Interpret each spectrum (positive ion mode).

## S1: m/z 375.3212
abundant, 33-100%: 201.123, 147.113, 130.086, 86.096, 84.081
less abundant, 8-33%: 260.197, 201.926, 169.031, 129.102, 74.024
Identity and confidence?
Composition C20H43N2O4+; not identified further. This scan alone may not settle the call. Confidence 0.95. The spectrum may be mixed. Observed at 11.0 min. CE 50.
Annotated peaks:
- 201.123: C9H17N2O3+
- 147.113: C6H15N2O2+
- 130.086: C6H12NO2+
- 129.102: C6H13N2O+
- 86.096: C5H12N+
- 84.081: C5H10N+
- 74.024: C2H4NO2+

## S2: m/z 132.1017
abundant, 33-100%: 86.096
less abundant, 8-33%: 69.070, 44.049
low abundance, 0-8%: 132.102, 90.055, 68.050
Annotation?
Likely Leucine, CC(C)CC(N)C(=O)O or a close isomer (C6H13NO2, [M+H]+). Confidence 0.82. Observed at 10.9 min. CE 50.
Annotated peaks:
- 132.102: C6H14NO2+ precursor
- 90.055: C3H8NO2+ (C3H6 lost)
- 86.096: C5H12N+ (CH2O2 lost)
- 69.070: C5H9+ (CH5NO2 lost)
- 44.049: C2H6N+ (C4H8O2 lost)
Structure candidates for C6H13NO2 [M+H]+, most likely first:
- Leucine, CC(C)CC(N)C(=O)O (0.82)
- none of these (0.18)

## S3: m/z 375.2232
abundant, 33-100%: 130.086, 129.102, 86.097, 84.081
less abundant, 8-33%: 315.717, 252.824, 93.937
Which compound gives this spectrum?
Likely formula C16H30N4O6 ([M+H]+, ion C16H31N4O6+). Confidence 0.98. Observed at 10.9 min. CE 50.
Annotated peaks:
- 130.086: C6H12NO2+
- 129.102: C6H13N2O+
- 86.097: C5H12N+
- 84.081: C5H10N+
Structure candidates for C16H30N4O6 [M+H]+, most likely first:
- leucylaspartyllysine, CC(C)CC(N)C(=O)NC(CC(=O)O)C(=O)NC(CCCCN)C(=O)O (0.05)
- isoleucylaspartyllysine, CCC(C)C(N)C(=O)NC(CC(=O)O)C(=O)NC(CCCCN)C(=O)O (0.04)
- aspartylleucyllysine, CC(C)CC(NC(=O)C(N)CC(=O)O)C(=O)NC(CCCCN)C(=O)O (0.03)
- none of these (0.88)

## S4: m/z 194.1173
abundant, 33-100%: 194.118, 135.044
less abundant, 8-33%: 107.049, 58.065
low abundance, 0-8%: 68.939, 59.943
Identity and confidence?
Mass differences fit C3H9N to 135.044. Small ions: 107.049 C7H7O+, 58.065 C3H8N+. No confident formula. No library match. Observed at 11.0 min. CE 50.

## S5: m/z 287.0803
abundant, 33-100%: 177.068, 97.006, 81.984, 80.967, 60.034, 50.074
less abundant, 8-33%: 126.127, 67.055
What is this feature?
Tentative composition C9H21O6P2+. This scan alone may not settle the call. Observed at 10.9 min. CE 50.

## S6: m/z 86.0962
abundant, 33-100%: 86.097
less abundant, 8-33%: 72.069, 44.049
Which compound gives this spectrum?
Composition C5H12N+; not identified further. This scan alone may not settle the call. Confidence 0.98. Observed at 10.9 min. CE 50.
Annotated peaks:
- 86.097: C5H12N+ precursor
- 44.049: C2H6N+ (C3H6 lost)
Structure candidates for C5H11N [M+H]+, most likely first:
- Piperidine, C1CCNCC1 (0.31)
- none of these (0.69)

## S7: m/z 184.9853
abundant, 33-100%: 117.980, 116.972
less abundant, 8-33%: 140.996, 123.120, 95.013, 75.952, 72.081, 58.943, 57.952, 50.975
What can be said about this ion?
Reads as inorganic or metal-containing ion. Confidence 0.65. Observed at 10.9 min. CE 50.

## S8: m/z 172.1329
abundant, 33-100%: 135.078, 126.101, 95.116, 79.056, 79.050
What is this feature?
Tentative composition C9H18NO2+. Some main peaks are unassigned, so the spectrum may be mixed. Observed at 10.9 min. CE 50.

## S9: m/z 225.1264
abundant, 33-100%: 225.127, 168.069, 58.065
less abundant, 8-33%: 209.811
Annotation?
Likely formula C8H20N2O3S ([M+H]+, ion C8H21N2O3S+). Confidence 0.72. Observed at 10.9 min. CE 50.
Annotated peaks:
- 225.127: C8H21N2O3S+ precursor
- 168.069: C5H14NO3S+ (C3H7N lost)
- 58.065: C3H8N+

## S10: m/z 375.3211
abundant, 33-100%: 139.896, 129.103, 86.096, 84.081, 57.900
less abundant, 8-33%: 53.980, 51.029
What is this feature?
Tentative composition C20H43N2O4+. Confidence 0.85. Observed at 10.9 min. CE 50.
Annotated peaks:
- 129.103: C6H13N2O+
- 86.096: C5H12N+
- 84.081: C5H10N+

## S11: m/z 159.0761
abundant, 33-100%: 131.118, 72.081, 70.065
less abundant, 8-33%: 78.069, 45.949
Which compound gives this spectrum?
Likely formula C6H10N2O3 ([M+H]+, ion C6H11N2O3+). Confidence 0.72. The spectrum may be mixed. Observed at 10.9 min. CE 50.
Annotated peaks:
- 72.081: C4H10N+ (C2HNO3 lost)
- 70.065: C4H8N+ (C2H3NO3 lost)

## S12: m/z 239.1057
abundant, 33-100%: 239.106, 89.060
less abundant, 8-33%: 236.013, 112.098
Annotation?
Tentative composition C8H19N2O4S+. Confidence 0.60. The spectrum may be mixed. Observed at 10.9 min. CE 50.
Annotated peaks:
- 239.106: C8H19N2O4S+ precursor
- 89.060: C4H9O2+
Structure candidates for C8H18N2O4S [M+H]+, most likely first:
- 4-(2-Hydroxyethyl)-1-piperazineethanesulfonic acid, O=S(=O)(O)CCN1CCN(CCO)CC1 (0.14)
- none of these (0.86)

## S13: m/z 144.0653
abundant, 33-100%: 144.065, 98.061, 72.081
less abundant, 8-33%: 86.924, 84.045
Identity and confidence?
Likely formula C6H9NO3 ([M+H]+, ion C6H10NO3+). Likely class: Carboxylic acids and derivatives. Confidence 0.84. The spectrum may be mixed. Observed at 10.9 min. CE 50.
Annotated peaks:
- 144.065: C6H10NO3+ precursor
- 98.061: C5H8NO+ (CH2O2 lost)
- 84.045: C4H6NO+ (C2H4O2 lost)
- 72.081: C4H10N+ (C2O3 lost)
Structure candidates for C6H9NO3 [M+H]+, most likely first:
- Trimethadione, CN1C(=O)OC(C)(C)C1=O (0.35)
- none of these (0.65)

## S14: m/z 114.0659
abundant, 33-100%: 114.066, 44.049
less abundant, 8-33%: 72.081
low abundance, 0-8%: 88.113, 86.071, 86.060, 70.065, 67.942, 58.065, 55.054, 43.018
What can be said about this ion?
[M+H]+ of C4H7N3O, probably Creatinine, CN1CC(=O)NC1=N. Confidence 0.87. Observed at 10.9 min. CE 50.
Annotated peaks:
- 114.066: C4H8N3O+ precursor
- 86.071: C3H8N3+ (CO lost)
- 58.065: C3H8N+ (CN2O lost)
- 44.049: C2H6N+ (C2H2N2O lost)
- 43.018: C2H3O+ (C2H5N3 lost)
Structure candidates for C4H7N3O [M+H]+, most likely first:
- Creatinine, CN1CC(=O)NC1=N (0.87)
- none of these (0.13)

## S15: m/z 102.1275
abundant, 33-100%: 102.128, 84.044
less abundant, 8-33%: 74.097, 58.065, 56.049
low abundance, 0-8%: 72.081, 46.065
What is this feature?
Composition C6H16N+; not identified further. Observed at 10.9 min. CE 50.

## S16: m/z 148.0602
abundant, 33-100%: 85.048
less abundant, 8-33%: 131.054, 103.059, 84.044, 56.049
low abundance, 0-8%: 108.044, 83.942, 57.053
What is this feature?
Composition C5H10NO4+; not identified further. Some main peaks are unassigned, so the spectrum may be mixed. Observed at 10.9 min. CE 50.

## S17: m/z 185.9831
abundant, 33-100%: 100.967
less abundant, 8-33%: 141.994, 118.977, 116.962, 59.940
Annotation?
Reads as inorganic or metal-containing ion. Confidence 0.80. Observed at 10.9 min. CE 50.

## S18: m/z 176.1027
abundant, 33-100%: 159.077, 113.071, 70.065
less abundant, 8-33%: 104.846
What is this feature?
[M+H]+ of C6H13N3O3, probably Citrulline, NC(=O)NCCCC(N)C(=O)O. Confidence 0.80. Observed at 10.9 min. CE 50.
Annotated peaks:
- 159.077: C6H11N2O3+ (NH3 lost)
- 113.071: C5H9N2O+ (CH5NO2 lost)
- 70.065: C4H8N+
Structure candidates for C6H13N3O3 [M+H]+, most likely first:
- Citrulline, NC(=O)NCCCC(N)C(=O)O (0.80)
- none of these (0.20)

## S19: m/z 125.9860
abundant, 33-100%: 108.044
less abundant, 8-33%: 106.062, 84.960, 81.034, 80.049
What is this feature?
No confident formula. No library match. Observed at 10.9 min. CE 50.

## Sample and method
Source: Homo sapiens (uninfected)
Instrument: Thermo Orbitrap Exploris 240
This injection: dose: 41 µM; time: 12 h; health: uninfected; material: red blood cells; chromatography: HILIC; Atlantis Premier BEH Z-HILIC (100 x 2.1mm, 1.7um)
Project: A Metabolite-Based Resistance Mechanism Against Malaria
